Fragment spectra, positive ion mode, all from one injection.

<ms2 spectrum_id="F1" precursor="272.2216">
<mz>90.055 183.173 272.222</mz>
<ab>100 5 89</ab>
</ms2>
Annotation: Composition C15H30NO3+; not identified further. Class: Carboxylic acids and derivatives. This scan alone may not settle the call. Estimated probability 0.98. Retention time: 346 s.
Fragment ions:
m/z 90.055 C3H8NO2+ (loss of C12H22O)
m/z 183.173 C12H23O+ (loss of C3H7NO2)
m/z 272.222 C15H30NO3+ precursor

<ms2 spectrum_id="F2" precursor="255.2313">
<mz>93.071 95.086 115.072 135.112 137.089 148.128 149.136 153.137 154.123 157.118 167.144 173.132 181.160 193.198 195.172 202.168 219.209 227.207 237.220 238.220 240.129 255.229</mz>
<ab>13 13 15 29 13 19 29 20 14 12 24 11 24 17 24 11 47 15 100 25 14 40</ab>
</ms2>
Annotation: Likely formula C16H30O2 ([M+H]+, ion C16H31O2+). Retention time: 346 s.

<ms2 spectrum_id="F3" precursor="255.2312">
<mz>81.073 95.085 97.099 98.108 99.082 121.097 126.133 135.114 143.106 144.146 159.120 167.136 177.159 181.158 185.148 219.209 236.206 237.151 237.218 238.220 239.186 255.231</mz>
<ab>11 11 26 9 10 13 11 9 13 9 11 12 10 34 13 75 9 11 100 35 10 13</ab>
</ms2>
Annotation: Likely formula C16H30O2 ([M+H]+, ion C16H31O2+). Class: Lactones. Estimated probability 0.84. Retention time: 348 s.
Fragment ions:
m/z 95.085 C7H11+ (loss of C9H20O2)
m/z 143.106 C8H15O2+ (loss of C8H16)
m/z 181.158 C12H21O+ (loss of C4H10O)
m/z 219.209 C16H27+ (loss of 2 H2O)
m/z 237.218 C16H29O+ (loss of H2O)
m/z 255.231 C16H31O2+ precursor

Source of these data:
Species: Homo sapiens
Instrument: maXis
Preparation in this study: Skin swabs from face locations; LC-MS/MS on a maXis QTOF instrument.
Sample metadata: material: facial skin swab; time: day 1, 4 hours after first use; treatment: Colgate facial cleanser
Title: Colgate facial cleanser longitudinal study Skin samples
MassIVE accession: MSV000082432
